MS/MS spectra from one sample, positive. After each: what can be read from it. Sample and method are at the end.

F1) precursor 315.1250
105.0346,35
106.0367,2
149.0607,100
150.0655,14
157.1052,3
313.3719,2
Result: [M+H]+ of C18H18O5; best candidate, uncertain: Diethylene glycol dibenzoate, O=C(OCCOCCOC(=O)c1ccccc1)c1ccccc1. A better scan would help confirm this. (p = 0.62). Retention time: 8.8 min.
Ranked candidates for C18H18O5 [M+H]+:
Diethylene glycol dibenzoate, O=C(OCCOCCOC(=O)c1ccccc1)c1ccccc1, p=0.62
something else, p=0.38

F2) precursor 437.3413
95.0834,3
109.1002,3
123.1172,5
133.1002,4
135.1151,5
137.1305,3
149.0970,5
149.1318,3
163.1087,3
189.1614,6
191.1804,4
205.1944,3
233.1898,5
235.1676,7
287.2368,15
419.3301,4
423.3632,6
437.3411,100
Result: Losses from the precursor: H2O to 419.3301. Ion C30H45O2+, likely [M+H]+ of C30H44O2; structure open. A better scan would help confirm this. (p = 0.70). Retention time: 8.9 min.
Ranked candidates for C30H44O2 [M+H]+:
CC1CCC2(C)CCC3(C)C(=CC(=O)C4C5(C)C=CC(=O)C(C)(C)C5CCC43C)C2C1C (in silico), p=0.10
CC1(C)CCC2(C)CCC3(C)C(=CC(=O)C4C5(C)C=CC(=O)C(C)(C)C5CCC43C)C2C1 (in silico), p=0.09
something else, p=0.81

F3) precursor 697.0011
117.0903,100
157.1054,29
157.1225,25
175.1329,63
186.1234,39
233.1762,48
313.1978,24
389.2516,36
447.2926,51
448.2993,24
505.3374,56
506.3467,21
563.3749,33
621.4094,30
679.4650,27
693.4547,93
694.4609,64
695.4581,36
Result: Fragments with one fitting formula: 157.1225 C9H17O2+. No confident formula. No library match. Retention time: 9.0 min.

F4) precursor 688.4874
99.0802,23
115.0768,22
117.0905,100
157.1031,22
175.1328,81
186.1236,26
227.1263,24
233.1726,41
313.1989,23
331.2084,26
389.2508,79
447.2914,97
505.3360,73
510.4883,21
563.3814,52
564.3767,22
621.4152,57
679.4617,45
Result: No confident formula. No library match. Retention time: 9.0 min.

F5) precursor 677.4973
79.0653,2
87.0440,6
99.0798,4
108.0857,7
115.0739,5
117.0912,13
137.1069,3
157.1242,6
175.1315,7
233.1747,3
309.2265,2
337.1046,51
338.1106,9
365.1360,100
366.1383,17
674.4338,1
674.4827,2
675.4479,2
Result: Fragments with one fitting formula: 117.0912 C6H13O2+, 87.0440 C4H7O2+. No confident formula. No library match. Retention time: 9.1 min.

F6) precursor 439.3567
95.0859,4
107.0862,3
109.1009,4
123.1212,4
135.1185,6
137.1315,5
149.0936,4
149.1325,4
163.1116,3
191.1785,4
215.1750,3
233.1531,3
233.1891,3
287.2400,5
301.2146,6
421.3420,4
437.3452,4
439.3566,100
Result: Main product ions: 301.2146 C20H29O2+, 137.1315 C10H17+. Ion C30H47O2+, likely [M+H]+ of C30H46O2; structure open. Class: Prenol lipids. (p = 0.97). Retention time: 9.1 min.
Ranked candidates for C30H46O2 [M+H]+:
Olean-12-ene-3,11-dione, CC1(C)CCC2(C)CCC3(C)C(=CC(=O)C4C5(C)CCC(=O)C(C)(C)C5CCC43C)C2C1, p=0.07
CC1CCC2(C)CCC3(C)C(=CC(=O)C4C5(C)CCC(=O)C(C)(C)C5CCC43C)C2C1C, p=0.03
something else, p=0.90

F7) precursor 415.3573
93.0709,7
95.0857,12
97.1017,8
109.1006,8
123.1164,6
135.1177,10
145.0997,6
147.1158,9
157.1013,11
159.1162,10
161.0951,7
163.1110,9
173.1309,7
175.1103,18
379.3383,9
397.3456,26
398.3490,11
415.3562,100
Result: Losses from the precursor: H2O to 397.3456. Main product ions: 397.3456 C28H45O+, 157.1013 C12H13+, 135.1177 C10H15+, 95.0857 C7H11+. Ion C28H47O2+, likely [M+H]+ of C28H46O2; structure open. Class: Steroids and steroid derivatives. (p = 0.78). Retention time: 9.2 min.
Ranked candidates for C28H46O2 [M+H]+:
7-Ketocampesterol, CC(C)C(C)CCC(C)C1CCC2C3C(=O)C=C4CC(O)CCC4(C)C3CCC12C, p=0.12
CC(C)C(C)CCC(C)C1CCC2C3C(C=O)=C4CC(O)CCC4(C)C3CCC12C, p=0.10
5a-Campestan-3,6-dion, CC(C)C(C)CCC(C)C1CCC2C3CC(=O)C4CC(=O)CCC4(C)C3CCC12C, p=0.04
CCC(CCCC1CCC2C3C(=O)C=C4CC(O)CCC4(C)C3CCC12C)C(C)C, p=0.04
CC(CCCC(C)(C)C)C1CCC2C3C(=O)C=C4CC(O)CCC4(C)C3CCC12C, p=0.03
something else, p=0.67

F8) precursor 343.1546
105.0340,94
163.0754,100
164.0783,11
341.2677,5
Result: Fragments: 163.0754 C10H11O2+, 105.0340 C7H5O+. [M+H]+ of C20H22O5; best candidate, uncertain: Di(propylene glycol) dibenzoate, CC(COCC(C)OC(=O)c1ccccc1)OC(=O)c1ccccc1. Class: Benzene and substituted derivatives. (p = 0.61). Retention time: 9.2 min.
Ranked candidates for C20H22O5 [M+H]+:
Di(propylene glycol) dibenzoate, CC(COCC(C)OC(=O)c1ccccc1)OC(=O)c1ccccc1, p=0.61
2-(2-benzoyloxypropoxy)propyl benzoate, CC(COC(=O)c1ccccc1)OCC(C)OC(=O)c1ccccc1, p=0.11
3-(3-benzoyloxypropoxy)propyl benzoate, O=C(OCCCOCCCOC(=O)c1ccccc1)c1ccccc1, p=0.10
2-(1-benzoyloxypropan-2-yloxy)propyl benzoate, CC(COC(=O)c1ccccc1)OC(C)COC(=O)c1ccccc1, p=0.09
something else, p=0.09

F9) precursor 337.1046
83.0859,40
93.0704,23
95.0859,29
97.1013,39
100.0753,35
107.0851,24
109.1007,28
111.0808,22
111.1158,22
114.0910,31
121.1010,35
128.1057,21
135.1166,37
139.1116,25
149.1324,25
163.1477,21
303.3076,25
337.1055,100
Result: Ion formula probably C18H18NaO5+. A better scan would help confirm this. Retention time: 9.2 min.

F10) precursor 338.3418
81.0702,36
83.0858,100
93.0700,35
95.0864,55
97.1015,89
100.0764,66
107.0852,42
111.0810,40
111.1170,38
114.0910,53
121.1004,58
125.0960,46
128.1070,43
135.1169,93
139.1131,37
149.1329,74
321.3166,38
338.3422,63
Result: Peaks explained: 149.1329 C11H17+, 135.1169 C10H15+, 97.1015 C7H13+, 83.0858 C6H11+. Ion C22H44NO+, likely [M+H]+ of C22H43NO; structure open. Class: Fatty Acyls. (p = 0.96). Retention time: 9.2 min.

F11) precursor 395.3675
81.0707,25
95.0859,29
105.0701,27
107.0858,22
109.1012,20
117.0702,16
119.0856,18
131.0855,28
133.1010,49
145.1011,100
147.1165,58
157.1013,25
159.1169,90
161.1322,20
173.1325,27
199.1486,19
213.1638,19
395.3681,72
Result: Fragments: 159.1169 C12H15+, 145.1011 C11H13+. Ion formula probably C29H47+. Class: Steroids and steroid derivatives. (p = 0.88). Retention time: 9.3 min.
Ranked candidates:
Ikshusterol, CCC(CCC(C)C1CCC2C3C(O)C=C4CC(O)CCC4(C)C3CCC12C)C(C)C as [M+H-2H2O]+, p=0.19
Stigmast-4-ene-3,6-diol, CCC(CCC(C)C1CCC2C3CC(O)C4=CC(O)CCC4(C)C3CCC12C)C(C)C as [M+H-2H2O]+, p=0.04
CCC(CCC(C)C1CCC2C3C=CC4=CC=CCC4(C)C3CCC12C)C(C)C as [M+H]+, p=0.04
something else, p=0.73

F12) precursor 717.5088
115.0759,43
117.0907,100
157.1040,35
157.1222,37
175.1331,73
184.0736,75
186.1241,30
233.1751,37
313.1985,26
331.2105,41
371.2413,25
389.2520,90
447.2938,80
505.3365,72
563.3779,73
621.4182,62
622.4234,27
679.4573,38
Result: Fragments with one fitting formula: 115.0759 C6H11O2+. No confident formula. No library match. Retention time: 9.3 min.

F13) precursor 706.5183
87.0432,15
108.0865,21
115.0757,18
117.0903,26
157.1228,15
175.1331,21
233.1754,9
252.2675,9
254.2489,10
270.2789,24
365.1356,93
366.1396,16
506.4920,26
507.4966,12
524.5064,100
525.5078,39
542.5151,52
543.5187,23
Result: Fragments with one fitting formula: 157.1228 C9H17O2+, 115.0757 C6H11O2+, 87.0432 C4H7O2+. No confident formula. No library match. Retention time: 9.3 min.

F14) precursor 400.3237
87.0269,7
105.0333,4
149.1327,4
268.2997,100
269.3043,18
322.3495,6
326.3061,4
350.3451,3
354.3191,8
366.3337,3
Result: Ion C23H46NO2S+, likely [M+H]+ of C23H45NO2S; structure open. A better scan would help confirm this. (p = 0.72). Retention time: 9.4 min.

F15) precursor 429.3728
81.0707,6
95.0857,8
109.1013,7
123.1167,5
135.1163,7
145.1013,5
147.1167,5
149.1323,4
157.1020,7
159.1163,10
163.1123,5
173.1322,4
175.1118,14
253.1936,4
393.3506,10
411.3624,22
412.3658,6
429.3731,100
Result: Losses from the precursor: H2O to 411.3624, 2 H2O to 393.3506. Fragment formulas: 411.3624 C29H47O+, 393.3506 C29H45+, 175.1118 C12H15O+. Tentatively CCC(CCC(C)C1CCC2C3C(=O)C=C4CC(O)CCC4(C)C3CCC12C)C(C)C or a related isomer (C29H48O2, [M+H]+). Class: Steroids and steroid derivatives. (p = 0.51). Retention time: 9.4 min.
Ranked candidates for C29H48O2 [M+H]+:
CCC(CCC(C)C1CCC2C3C(=O)C=C4CC(O)CCC4(C)C3CCC12C)C(C)C, p=0.24
6alpha-hydroxystigmast-4-en-3-one, CCC(CCC(C)C1CCC2C3CC(O)C4=CC(=O)CCC4(C)C3CCC12C)C(C)C, p=0.10
CCC(CCC(C)C1CCC2C3C(C=O)=C4CC(O)CCC4(C)C3CCC12C)C(C)C, p=0.05
something else, p=0.61

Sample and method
Sample origin: Homo sapiens
Acquired on: maXis
Preparation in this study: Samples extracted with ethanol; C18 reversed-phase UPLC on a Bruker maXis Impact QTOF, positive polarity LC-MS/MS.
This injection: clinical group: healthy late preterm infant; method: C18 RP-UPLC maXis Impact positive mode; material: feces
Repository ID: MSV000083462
